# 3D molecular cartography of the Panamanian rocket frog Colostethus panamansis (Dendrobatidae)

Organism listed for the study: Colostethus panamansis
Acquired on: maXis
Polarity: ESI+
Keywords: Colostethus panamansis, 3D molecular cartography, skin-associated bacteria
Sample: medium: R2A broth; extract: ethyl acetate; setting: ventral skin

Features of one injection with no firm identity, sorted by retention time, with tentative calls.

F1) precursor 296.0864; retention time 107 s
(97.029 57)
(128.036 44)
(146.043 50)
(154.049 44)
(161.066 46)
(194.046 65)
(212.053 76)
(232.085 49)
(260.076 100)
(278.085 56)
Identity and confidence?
No annotation.

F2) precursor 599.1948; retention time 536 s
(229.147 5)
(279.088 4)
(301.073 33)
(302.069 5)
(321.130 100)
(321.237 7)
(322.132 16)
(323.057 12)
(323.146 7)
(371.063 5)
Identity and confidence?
No confident match or formula.

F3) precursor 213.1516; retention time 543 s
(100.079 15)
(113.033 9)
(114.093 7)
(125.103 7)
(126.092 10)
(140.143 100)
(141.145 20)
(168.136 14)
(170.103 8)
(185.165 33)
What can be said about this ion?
Small ions: 140.143 C9H18N+.

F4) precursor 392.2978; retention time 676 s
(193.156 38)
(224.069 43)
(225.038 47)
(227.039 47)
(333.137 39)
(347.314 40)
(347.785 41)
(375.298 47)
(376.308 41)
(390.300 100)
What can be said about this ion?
No confident match or formula.

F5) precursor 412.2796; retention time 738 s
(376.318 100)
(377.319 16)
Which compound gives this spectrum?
Tentative composition C24H39NNaO3+. Another ion of the same compound would help confirm this. Much of the strong signal is not assigned to this ion.

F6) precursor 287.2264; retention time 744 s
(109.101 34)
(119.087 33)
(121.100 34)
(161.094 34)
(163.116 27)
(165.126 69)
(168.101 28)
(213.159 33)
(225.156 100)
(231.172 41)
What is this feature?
No confident match or formula.

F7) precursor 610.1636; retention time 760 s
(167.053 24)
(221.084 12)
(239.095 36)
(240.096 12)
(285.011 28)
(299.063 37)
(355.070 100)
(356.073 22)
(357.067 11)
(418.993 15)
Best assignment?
Reads as siloxane background ion. Estimated probability 0.95.

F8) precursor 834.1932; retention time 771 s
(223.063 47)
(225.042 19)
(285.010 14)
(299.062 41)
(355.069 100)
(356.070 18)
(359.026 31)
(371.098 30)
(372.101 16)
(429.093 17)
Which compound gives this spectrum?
Reads as siloxane background ion. Estimated probability 0.95.

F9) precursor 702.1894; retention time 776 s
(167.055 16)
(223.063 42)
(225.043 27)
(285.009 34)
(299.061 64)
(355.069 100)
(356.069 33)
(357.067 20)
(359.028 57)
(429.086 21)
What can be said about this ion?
Reads as siloxane background ion. Estimated probability 0.95.

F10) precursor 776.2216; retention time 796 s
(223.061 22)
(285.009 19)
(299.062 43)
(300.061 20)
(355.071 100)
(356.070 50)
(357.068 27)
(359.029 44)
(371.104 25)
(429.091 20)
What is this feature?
Reads as siloxane background ion. Estimated probability 0.95.

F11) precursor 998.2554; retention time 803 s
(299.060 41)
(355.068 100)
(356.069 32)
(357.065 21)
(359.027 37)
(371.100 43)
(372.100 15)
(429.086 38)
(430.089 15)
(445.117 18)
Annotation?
Reads as siloxane background ion. Estimated probability 0.95.

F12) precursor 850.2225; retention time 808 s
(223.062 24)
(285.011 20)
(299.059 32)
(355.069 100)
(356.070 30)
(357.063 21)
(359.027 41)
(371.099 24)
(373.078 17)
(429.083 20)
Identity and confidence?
Reads as siloxane background ion. Estimated probability 0.95.

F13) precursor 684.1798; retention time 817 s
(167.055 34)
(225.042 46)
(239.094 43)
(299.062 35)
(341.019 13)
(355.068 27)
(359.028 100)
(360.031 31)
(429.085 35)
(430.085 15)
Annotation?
Reads as siloxane background ion. Estimated probability 0.95.

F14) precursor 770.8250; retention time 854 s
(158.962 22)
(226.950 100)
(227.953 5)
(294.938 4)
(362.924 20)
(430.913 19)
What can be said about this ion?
Probably not a sample metabolite as such: salt cluster ion, C8H13O23S2Na10+. A better scan would help confirm this. Estimated probability 0.82.

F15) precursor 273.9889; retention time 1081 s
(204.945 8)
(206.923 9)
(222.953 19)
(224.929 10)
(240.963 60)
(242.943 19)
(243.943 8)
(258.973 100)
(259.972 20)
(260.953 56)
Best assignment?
Reads as inorganic or metal-containing ion. Estimated probability 0.80.

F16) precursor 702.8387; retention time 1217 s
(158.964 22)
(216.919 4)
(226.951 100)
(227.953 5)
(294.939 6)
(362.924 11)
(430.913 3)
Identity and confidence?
Probably not a sample metabolite as such: salt cluster ion, C7H9N2O21Na9K+. Estimated probability 0.57.

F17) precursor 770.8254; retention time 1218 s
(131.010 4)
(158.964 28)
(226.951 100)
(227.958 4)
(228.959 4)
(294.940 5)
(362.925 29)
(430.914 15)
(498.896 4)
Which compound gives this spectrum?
Probably not a sample metabolite as such: salt cluster ion, C8H13O23S2Na10+. A better scan would help confirm this. Estimated probability 0.81.
